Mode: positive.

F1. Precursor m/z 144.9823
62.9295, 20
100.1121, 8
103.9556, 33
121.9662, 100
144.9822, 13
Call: Reads as inorganic or metal-containing ion. RT 13.5 min.

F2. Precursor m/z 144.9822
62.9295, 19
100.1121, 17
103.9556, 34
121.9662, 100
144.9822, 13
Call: Reads as inorganic or metal-containing ion. RT 12.5 min.

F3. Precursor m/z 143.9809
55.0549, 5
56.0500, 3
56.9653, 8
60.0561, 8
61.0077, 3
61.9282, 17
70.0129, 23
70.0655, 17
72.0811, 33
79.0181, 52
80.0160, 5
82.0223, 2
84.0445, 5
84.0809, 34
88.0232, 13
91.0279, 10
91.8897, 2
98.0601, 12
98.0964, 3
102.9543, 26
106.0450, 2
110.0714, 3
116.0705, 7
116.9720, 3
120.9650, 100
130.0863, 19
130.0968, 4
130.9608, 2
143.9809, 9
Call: Formula: undetermined. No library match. RT 14.0 min.

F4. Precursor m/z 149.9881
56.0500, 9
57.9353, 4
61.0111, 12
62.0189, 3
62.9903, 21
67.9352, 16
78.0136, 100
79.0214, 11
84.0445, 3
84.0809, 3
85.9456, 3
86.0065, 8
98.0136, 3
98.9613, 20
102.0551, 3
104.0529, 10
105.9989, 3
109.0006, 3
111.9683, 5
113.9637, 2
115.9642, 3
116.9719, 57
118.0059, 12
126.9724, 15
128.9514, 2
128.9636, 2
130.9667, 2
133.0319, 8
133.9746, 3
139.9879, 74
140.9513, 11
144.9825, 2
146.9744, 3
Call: Reads as inorganic or metal-containing ion. A better scan would help confirm this. RT 14.0 min.

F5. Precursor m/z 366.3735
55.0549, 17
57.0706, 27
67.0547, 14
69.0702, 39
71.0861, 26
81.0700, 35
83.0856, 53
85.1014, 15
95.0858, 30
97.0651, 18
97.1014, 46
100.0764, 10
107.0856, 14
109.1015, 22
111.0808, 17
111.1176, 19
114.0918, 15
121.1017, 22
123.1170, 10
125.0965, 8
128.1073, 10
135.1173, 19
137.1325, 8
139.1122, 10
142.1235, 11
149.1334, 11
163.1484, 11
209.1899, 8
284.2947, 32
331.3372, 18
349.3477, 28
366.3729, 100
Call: C24H48NO+; most likely C24H47NO as [M+H]+. No structure assigned. Likely class: Fatty Acyls. RT 13.5 min.
Peak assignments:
m/z 55.0549 C4H7+
m/z 57.0706 C4H9+
m/z 67.0547 C5H7+
m/z 69.0702 C5H9+
m/z 71.0861 C5H11+
m/z 81.0700 C6H9+
m/z 83.0856 C6H11+
m/z 85.1014 C6H13+
m/z 95.0858 C7H11+
m/z 97.0651 C6H9O+
m/z 97.1014 C7H13+
m/z 100.0764 C5H10NO+
m/z 107.0856 C8H11+
m/z 109.1015 C8H13+
m/z 111.0808 C7H11O+
m/z 111.1176 C8H15+
m/z 114.0918 C6H12NO+
m/z 121.1017 C9H13+
m/z 123.1170 C9H15+
m/z 125.0965 C8H13O+
m/z 128.1073 C7H14NO+
m/z 135.1173 C10H15+
m/z 137.1325 C10H17+
m/z 139.1122 C9H15O+
m/z 142.1235 C8H16NO+
m/z 149.1334 C11H17+
m/z 163.1484 C12H19+
m/z 209.1899 C14H25O+ (loss of C10H23N)
m/z 284.2947 C18H38NO+ (loss of C6H10)
m/z 331.3372 C24H43+ (loss of H2O + NH3)
m/z 349.3477 C24H45O+ (loss of NH3)
m/z 366.3729 C24H48NO+ precursor

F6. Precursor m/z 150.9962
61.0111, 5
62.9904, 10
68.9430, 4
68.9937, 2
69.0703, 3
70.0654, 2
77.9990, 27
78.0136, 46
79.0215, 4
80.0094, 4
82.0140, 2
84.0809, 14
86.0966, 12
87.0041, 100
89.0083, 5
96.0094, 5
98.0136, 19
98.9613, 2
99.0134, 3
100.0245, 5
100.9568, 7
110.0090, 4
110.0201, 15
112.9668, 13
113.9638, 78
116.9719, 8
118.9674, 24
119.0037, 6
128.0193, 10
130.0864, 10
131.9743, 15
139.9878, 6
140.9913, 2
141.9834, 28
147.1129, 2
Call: Formula: undetermined. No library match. RT 14.0 min.

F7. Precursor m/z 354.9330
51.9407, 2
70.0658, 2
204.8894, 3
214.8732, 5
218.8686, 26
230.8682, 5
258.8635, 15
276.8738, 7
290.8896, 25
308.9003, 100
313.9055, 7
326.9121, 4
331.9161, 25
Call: Reads as inorganic or metal-containing ion. RT 14.0 min.

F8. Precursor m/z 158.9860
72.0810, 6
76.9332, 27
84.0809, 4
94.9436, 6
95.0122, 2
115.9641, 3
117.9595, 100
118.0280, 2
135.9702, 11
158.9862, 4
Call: Reads as inorganic or metal-containing ion. RT 14.0 min.

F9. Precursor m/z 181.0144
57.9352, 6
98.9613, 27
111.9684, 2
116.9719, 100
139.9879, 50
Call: Reads as inorganic or metal-containing ion. RT 14.0 min.

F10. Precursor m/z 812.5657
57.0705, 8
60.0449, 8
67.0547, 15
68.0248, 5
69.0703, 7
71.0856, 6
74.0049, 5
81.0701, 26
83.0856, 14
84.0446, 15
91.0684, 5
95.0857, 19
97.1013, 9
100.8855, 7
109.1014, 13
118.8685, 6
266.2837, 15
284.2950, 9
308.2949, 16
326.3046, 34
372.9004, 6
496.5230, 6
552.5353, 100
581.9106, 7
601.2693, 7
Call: A weak lead: PI-Cer 35:0;O3, C41H82NO12P, [M+H]+. RT 14.0 min.
Peak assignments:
m/z 57.0705 C4H9+
m/z 60.0449 C2H6NO+
m/z 67.0547 C5H7+
m/z 69.0703 C5H9+
m/z 71.0856 C5H11+
m/z 81.0701 C6H9+
m/z 83.0856 C6H11+
m/z 84.0446 C4H6NO+
m/z 95.0857 C7H11+
m/z 97.1013 C7H13+
m/z 109.1014 C8H13+
m/z 266.2837 C18H36N+
m/z 284.2950 C18H38NO+
m/z 308.2949 C20H38NO+
m/z 326.3046 C20H40NO2+
m/z 552.5353 C35H70NO3+

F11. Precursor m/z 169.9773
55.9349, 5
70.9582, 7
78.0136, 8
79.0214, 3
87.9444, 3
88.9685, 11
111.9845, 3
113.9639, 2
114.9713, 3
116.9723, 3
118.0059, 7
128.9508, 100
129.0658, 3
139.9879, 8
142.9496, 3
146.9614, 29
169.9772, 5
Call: Reads as inorganic or metal-containing ion. RT 14.0 min.

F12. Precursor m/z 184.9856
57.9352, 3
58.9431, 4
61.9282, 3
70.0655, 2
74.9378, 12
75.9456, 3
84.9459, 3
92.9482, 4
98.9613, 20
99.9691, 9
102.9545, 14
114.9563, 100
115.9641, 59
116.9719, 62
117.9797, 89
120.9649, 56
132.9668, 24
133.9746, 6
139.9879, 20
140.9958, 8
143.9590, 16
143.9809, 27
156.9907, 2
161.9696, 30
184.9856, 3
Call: Reads as inorganic or metal-containing ion. RT 14.0 min.

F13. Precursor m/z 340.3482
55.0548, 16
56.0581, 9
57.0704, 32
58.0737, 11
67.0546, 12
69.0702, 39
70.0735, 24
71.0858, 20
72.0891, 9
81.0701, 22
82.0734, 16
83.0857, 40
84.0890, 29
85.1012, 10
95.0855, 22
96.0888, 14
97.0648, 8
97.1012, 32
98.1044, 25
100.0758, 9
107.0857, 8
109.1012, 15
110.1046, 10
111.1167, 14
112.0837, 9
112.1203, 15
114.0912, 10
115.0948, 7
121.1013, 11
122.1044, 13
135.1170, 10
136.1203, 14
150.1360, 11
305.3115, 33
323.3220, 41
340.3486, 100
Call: Losses from the precursor: NH3 to 323.3220, H2O + NH3 to 305.3115. By mass alone: 135.1170 C10H15+, 121.1013 C9H13+, 114.0912 C6H12NO+, 111.1167 C8H15+, 109.1012 C8H13+, 107.0857 C8H11+, 100.0758 C5H10NO+, 97.1012 C7H13+, 97.0648 C6H9O+, 95.0855 C7H11+, 85.1012 C6H13+, 83.0857 C6H11+, 81.0701 C6H9+, 71.0858 C5H11+, 69.0702 C5H9+, 67.0546 C5H7+, 57.0704 C4H9+, 55.0548 C4H7+. Formula: undetermined. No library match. RT 12.8 min.

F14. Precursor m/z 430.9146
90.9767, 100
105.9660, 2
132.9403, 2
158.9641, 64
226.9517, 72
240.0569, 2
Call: Likely salt cluster ion: C6H6O12Na7+. RT 13.9 min.

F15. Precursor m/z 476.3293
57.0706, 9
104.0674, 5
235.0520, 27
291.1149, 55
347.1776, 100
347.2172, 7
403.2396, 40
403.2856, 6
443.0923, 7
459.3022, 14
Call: Tentatively bis(2,4-ditert-butylphenyl) hydrogen phosphite, CC(C)(C)c1ccc(OP(O)Oc2ccc(C(C)(C)C)cc2C(C)(C)C)c(C(C)(C)C)c1 (C28H43O3P, [M+NH4]+). Likely class: Benzene and substituted derivatives. RT 12.5 min.
Peak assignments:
m/z 57.0706 C4H9+
m/z 235.0520 C12H12O3P+
m/z 291.1149 C16H20O3P+ (loss of C12H27N)
m/z 347.1776 C20H28O3P+ (loss of C8H19N)
m/z 403.2396 C24H36O3P+ (loss of C4H11N)
m/z 459.3022 C28H44O3P+ (loss of NH3)
Structure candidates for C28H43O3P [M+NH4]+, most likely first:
bis(2,4-ditert-butylphenyl) hydrogen phosphite, CC(C)(C)c1ccc(OP(O)Oc2ccc(C(C)(C)C)cc2C(C)(C)C)c(C(C)(C)C)c1 (0.57)
not listed (0.43)

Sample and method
Source: Bacteroides thetaiotaomicron
Instrument: Q Exactive
Preparation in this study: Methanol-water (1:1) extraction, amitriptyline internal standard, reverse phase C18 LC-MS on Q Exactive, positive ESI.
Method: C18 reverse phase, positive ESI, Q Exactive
Setting: anaerobic
Strain: VPI-5482
Time: 24 h
Dose: 20 uL
Extract: methanol-water (1:1)
Treatment: none (BHI only)
Material: culture supernatant
Medium: diluted BHI
Project: Bacteroides thetaiotaomicron
